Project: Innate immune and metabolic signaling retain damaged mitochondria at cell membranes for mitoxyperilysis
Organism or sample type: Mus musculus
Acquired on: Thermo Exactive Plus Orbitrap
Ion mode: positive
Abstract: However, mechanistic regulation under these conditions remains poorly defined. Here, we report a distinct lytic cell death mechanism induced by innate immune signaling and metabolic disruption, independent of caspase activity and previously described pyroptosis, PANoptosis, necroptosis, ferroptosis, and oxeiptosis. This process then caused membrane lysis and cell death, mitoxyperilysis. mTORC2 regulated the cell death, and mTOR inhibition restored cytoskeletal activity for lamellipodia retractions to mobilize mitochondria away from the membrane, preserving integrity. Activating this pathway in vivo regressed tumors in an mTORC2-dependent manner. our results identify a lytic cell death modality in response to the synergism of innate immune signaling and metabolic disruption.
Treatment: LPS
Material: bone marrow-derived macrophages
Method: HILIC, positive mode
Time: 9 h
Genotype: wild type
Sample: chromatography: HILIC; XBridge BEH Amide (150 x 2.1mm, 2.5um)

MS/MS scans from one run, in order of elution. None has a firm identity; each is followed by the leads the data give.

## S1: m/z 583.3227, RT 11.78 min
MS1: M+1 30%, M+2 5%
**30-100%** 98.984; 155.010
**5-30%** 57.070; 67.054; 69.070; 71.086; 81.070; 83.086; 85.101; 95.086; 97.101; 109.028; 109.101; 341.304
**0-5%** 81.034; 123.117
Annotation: A weak lead: LPI 18:0, C27H53O12P, [M+H-H2O]+.

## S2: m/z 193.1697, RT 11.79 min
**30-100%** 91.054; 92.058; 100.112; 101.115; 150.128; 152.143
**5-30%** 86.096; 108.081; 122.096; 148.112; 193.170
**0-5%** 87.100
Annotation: Small ions: 152.143 C10H18N+, 150.128 C10H16N+, 148.112 C10H14N+, 122.096 C8H12N+, 108.081 C7H10N+, 100.112 C6H14N+, 91.054 C7H7+, 86.096 C5H12N+. Possible markers: 91.054 (benzyl or tropylium). Formula: undetermined. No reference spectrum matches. The spectrum may be mixed.

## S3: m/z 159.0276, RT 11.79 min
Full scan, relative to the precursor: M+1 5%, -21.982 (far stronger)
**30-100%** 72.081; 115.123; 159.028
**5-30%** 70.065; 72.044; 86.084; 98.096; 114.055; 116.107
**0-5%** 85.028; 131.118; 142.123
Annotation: Ion formula C6H7O5+; adduct and structure open. Possibly formed in the source. Much of the strong signal is not assigned to this ion.

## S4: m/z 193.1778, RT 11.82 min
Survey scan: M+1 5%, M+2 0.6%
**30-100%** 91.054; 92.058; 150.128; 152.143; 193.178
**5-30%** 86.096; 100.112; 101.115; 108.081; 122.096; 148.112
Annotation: Tentatively Benzyl-triethylammonium, CC[N+](CC)(CC)Cc1ccccc1 (C13H22N, [M]+). What was isolated is the M+1 isotope of that ion.

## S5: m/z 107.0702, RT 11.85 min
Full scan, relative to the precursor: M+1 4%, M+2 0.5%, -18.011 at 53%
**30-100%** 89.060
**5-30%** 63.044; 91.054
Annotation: Mass differences fit H2O to 89.060. Tentatively Diethylene glycol, OCCOCCO or a related isomer (C4H10O3, [M+H]+).
Possible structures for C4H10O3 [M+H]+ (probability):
0.47 Diethylene glycol, OCCOCCO
0.53 something else

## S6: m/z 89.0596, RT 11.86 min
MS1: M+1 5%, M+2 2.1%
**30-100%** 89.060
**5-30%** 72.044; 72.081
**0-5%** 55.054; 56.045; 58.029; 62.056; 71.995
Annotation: Ion formula C4H9O2+; adduct and structure open. This ion alone may not settle the call.

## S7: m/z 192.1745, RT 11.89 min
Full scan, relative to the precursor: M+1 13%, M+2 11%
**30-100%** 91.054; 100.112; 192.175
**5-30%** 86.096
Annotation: Likely Benzyl-triethylammonium, CC[N+](CC)(CC)Cc1ccccc1 (C13H22N, [M]+).
Possible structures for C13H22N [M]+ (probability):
0.74 Benzyl-triethylammonium, CC[N+](CC)(CC)Cc1ccccc1
0.26 something else

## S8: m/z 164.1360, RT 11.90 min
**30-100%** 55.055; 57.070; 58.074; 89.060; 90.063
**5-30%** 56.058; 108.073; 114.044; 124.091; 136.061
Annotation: Mass differences fit C4H8 to 108.073. Formula: undetermined. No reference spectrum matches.

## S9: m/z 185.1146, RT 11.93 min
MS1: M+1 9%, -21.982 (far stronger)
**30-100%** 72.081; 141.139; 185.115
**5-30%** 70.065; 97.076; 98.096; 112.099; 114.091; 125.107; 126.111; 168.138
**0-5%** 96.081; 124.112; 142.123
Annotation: Small ions: 125.107 C7H13N2+, 114.091 C6H12NO+. Formula: undetermined. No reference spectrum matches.

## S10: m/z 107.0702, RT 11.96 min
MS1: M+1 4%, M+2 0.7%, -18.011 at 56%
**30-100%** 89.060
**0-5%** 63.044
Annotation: Mass differences fit H2O to 89.060. Ion C4H11O3+, likely [M+H]+ of C4H10O3; structure open.
Possible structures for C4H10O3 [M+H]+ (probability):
0.37 Diethylene glycol, OCCOCCO
0.24 1,2,4-Butanetriol, OCCC(O)CO
0.10 3-methoxypropane-1,2-diol, COCC(O)CO
0.29 something else

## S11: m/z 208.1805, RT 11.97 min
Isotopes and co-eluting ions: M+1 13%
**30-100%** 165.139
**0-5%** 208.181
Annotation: Ion formula probably C12H22N3+.

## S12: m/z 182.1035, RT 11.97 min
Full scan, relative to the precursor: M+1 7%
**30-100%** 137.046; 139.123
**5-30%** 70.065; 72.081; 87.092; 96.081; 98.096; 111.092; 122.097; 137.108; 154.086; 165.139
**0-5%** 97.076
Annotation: Mass differences fit C2H7N to 137.046. Small ions: 154.086 C8H12NO2+, 137.108 C8H13N2+, 137.046 C5H5N4O+, 122.097 C8H12N+, 111.092 C6H11N2+, 87.092 C4H11N2+, 72.081 C4H10N+. Formula: undetermined. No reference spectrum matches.

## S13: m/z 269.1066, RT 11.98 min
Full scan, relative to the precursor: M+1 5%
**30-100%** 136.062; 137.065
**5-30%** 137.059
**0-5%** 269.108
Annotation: Mass differences fit C5H8O4 to 137.065. Likely Adenosine, Nc1ncnc2c1ncn2C1OC(CO)C(O)C1O or a close isomer (C10H13N5O4, [M+H]+). What was isolated is the M+1 isotope of that ion.

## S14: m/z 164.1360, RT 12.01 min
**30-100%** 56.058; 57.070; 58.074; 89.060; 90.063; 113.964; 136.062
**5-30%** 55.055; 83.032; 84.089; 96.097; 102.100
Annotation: Formula: undetermined. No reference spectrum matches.

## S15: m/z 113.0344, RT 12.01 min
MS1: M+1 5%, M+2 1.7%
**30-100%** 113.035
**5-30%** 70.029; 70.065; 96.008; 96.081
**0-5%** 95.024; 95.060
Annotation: Mass differences fit NH3 to 96.008, HNCO to 70.029. Likely Uracil, O=c1cc[nH]c(=O)[nH]1 (C4H4N2O2, [M+H]+).
Possible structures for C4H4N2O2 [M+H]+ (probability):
0.78 Uracil, O=c1cc[nH]c(=O)[nH]1
0.22 something else
